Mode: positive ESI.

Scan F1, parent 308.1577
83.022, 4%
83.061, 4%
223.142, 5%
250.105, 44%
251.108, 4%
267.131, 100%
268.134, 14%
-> Tentative formulas, best first: C13H23N3NaO4+, score 0.28. Retention 3.6 min.

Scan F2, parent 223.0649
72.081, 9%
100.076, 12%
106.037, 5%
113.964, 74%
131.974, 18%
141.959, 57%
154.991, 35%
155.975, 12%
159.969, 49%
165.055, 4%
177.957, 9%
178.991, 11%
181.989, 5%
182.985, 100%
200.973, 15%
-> No annotation. Retention 4.5 min.

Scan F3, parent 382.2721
67.055, 8% [C5H7+]
69.070, 12% [C5H9+]
83.061, 6%
83.086, 11% [C6H11+]
94.093, 5%
95.086, 11% [C7H11+]
109.101, 7% [C8H13+]
214.110, 6%
265.272, 12%
266.285, 63%
267.288, 10%
284.294, 100% [C18H38NO+ loss of H3PO4]
285.297, 10%
382.273, 14% [C18H41NO5P+ (precursor)]
-> Probably SPBP 18:0;O2, C18H40NO5P, as [M+H]+. Retention 4.9 min.

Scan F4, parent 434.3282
81.070, 11% [C6H9+]
109.101, 4% [C8H13+]
121.101, 8% [C9H13+]
135.117, 10% [C10H15+]
147.117, 5% [C11H15+]
149.133, 8% [C11H17+]
195.138, 9% [C12H19O2+]
215.180, 7% [C16H23+]
221.154, 9% [C14H21O2+]
321.258, 7% [C24H33+ loss of C2H11NO4]
339.269, 13% [C24H35O+ loss of C2H9NO3]
357.279, 100% [C24H37O2+ loss of C2H7NO2]
358.283, 33%
-> Tentative composition C26H44NO4+. Retention 4.9 min.

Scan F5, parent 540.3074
65.079, 5%
86.097, 7% [C5H12N+]
104.107, 100% [C5H14NO+]
146.982, 24% [C2H5NaO4P+]
147.865, 5%
320.943, 5%
397.288, 5% [C23H42O3P+ loss of C3H6NNaO4]
481.233, 47% [C23H39NaO7P+ loss of C3H9N]
-> Likely formula C26H48NO7P ([M+Na]+, ion C26H48NNaO7P+). Likely class: Glycerophospholipids. This scan alone may not settle the call. Retention 4.9 min.

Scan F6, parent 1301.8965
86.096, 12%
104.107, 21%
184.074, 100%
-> Low-mass fragments fit 104.107 C5H14NO+, 86.096 C5H12N+. Retention 5.0 min.

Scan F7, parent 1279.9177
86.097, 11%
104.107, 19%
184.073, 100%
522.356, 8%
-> Low-mass fragments fit 104.107 C5H14NO+, 86.097 C5H12N+. Retention 5.2 min.

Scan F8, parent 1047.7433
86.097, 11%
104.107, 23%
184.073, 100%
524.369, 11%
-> Low-mass fragments fit 104.107 C5H14NO+, 86.097 C5H12N+. Retention 5.4 min.

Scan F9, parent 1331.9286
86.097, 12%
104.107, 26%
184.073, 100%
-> Low-mass fragments fit 104.107 C5H14NO+, 86.097 C5H12N+. Retention 5.4 min.

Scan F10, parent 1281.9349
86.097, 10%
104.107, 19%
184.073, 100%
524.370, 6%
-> Low-mass fragments fit 104.107 C5H14NO+, 86.097 C5H12N+. Retention 5.4 min.

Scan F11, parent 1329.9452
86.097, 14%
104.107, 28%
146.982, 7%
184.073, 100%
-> Low-mass fragments fit 104.107 C5H14NO+, 86.097 C5H12N+. Retention 5.4 min.

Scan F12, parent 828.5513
53.054, 5%
57.070, 12% [C4H9+]
71.073, 7%
86.097, 77% [C5H12N+]
87.044, 10% [C4H7O2+]
132.985, 8%
146.982, 100% [C2H5NaO4P+]
184.074, 80%
188.008, 8% [C4H8NNaO4P+]
645.488, 33%
646.488, 12%
691.901, 10%
-> Probably PC 38:6, C46H80NO8P, as [M+Na]+. Retention 5.5 min.

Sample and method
Organism: Rattus norvegicus
Acquired on: Q Exactive
Preparation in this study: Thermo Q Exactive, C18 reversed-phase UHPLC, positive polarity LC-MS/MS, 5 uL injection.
This injection: method: C18 RP-UHPLC, Q Exactive, positive mode; material: plasma
